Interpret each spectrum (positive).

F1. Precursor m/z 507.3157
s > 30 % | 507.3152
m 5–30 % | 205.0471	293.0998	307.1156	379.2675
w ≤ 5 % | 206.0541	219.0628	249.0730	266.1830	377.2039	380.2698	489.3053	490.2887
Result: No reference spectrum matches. No formula scored well. Eluted at 1.8 min.

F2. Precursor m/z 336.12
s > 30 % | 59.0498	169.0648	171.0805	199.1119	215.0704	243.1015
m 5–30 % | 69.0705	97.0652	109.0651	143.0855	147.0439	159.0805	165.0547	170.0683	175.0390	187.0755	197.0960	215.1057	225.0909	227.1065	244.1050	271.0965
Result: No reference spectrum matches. No formula scored well. By mass alone: 143.0855 C11H11+, 109.0651 C7H9O+, 97.0652 C6H9O+, 69.0705 C5H9+. Eluted at 1.9 min.

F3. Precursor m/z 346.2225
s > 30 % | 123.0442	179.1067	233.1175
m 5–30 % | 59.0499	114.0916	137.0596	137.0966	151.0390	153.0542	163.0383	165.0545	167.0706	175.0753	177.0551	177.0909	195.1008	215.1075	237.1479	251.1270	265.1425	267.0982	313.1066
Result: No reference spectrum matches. No formula scored well. By mass alone: 137.0966 C9H13O+, 123.0442 C7H7O2+, 114.0916 C6H12NO+. Eluted at 1.9 min.

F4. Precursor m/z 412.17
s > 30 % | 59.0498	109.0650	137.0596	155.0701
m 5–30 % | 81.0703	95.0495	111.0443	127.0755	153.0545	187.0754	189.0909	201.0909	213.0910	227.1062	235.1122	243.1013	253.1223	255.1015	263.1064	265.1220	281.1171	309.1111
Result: Best ion formula, uncertain: C20H27O9+. The selected precursor is its M+1 isotope peak. Confidence 0.54. Eluted at 1.9 min.

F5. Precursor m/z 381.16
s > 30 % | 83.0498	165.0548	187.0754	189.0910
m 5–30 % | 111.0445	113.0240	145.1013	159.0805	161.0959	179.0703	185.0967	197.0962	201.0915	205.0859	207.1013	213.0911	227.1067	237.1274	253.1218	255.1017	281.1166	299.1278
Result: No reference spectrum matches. No formula scored well. By mass alone: 145.1013 C11H13+, 113.0240 C5H5O3+, 111.0445 C6H7O2+, 83.0498 C5H7O+. Eluted at 1.9 min.

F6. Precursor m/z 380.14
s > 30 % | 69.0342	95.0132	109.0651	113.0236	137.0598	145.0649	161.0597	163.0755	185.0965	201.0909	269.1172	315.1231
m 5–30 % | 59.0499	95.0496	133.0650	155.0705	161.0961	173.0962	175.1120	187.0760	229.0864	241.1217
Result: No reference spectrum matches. No formula scored well. By mass alone: 155.0705 C8H11O3+, 113.0236 C5H5O3+, 109.0651 C7H9O+, 95.0496 C6H7O+, 95.0132 C5H3O2+, 69.0342 C4H5O+. Eluted at 1.9 min.

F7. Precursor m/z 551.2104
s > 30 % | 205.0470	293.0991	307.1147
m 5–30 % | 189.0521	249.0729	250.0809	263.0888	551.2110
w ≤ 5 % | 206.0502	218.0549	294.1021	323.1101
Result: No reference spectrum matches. No formula scored well. Eluted at 1.8 min.

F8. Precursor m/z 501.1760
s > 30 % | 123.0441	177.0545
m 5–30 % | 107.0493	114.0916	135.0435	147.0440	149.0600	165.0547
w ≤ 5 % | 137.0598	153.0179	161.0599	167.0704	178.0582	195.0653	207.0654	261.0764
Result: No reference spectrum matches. No formula scored well. By mass alone: 123.0441 C7H7O2+, 114.0916 C6H12NO+, 107.0493 C7H7O+. Eluted at 1.8 min.

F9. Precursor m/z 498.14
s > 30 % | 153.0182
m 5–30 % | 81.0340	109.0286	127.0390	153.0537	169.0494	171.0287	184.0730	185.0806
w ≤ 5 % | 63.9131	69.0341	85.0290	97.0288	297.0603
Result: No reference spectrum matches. No formula scored well. By mass alone: 127.0390 C6H7O3+, 109.0286 C6H5O2+, 81.0340 C5H5O+. Eluted at 1.9 min.

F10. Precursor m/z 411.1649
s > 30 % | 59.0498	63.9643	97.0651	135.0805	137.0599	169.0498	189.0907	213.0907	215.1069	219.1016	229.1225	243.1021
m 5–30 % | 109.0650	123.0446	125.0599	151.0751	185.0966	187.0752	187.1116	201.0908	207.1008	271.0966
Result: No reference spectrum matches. No formula scored well. By mass alone: 169.0498 C8H9O4+, 135.0805 C9H11O+, 125.0599 C7H9O2+, 123.0446 C7H7O2+, 109.0650 C7H9O+, 97.0651 C6H9O+. Eluted at 1.9 min.

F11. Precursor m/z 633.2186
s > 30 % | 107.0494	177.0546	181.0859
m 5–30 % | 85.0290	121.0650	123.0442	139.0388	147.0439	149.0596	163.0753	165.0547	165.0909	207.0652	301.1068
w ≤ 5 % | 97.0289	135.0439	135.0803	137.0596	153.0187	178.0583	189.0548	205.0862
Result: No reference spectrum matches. No formula scored well. By mass alone: 139.0388 C7H7O3+, 123.0442 C7H7O2+, 121.0650 C8H9O+, 107.0494 C7H7O+, 85.0290 C4H5O2+. Eluted at 1.8 min.

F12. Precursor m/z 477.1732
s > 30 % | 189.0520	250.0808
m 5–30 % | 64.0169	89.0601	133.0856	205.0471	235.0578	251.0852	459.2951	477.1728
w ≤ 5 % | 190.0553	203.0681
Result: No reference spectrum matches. No formula scored well. By mass alone: 89.0601 C4H9O2+. Possible markers: 89.0601 (polyethylene glycol unit). Eluted at 1.8 min.

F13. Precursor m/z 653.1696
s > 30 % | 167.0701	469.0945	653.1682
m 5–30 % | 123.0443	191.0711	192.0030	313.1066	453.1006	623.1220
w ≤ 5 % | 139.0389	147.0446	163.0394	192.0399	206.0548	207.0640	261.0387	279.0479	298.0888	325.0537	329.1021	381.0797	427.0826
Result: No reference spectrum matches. No formula scored well. By mass alone: 123.0443 C7H7O2+. Eluted at 1.8 min.

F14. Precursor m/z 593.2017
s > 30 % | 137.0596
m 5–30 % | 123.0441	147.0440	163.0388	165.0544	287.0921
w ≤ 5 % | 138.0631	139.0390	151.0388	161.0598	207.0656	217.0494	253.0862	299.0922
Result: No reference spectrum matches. No formula scored well. By mass alone: 123.0441 C7H7O2+. Eluted at 1.8 min.

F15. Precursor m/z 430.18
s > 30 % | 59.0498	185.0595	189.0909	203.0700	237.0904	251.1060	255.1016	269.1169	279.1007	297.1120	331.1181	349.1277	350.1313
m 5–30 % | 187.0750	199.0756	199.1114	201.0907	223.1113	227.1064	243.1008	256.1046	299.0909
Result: Likely calcium adduct ion: CaC18H34N2O5S+. Confidence 0.60. Eluted at 1.8 min.

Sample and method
Sample origin: Euphorbiaceae
Acquired on: Q-Exactive Plus
Preparation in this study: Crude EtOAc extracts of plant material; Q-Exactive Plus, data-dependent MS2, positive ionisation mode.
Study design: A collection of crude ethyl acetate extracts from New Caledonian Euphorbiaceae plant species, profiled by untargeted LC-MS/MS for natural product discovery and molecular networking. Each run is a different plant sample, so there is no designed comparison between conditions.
Extract: ethyl acetate
Method: Q-Exactive Plus, ddMS2, positive mode
Setting: New Caledonia
Material: plant crude extract
Study: New Caledonian Euphorbiaceae part1
Repository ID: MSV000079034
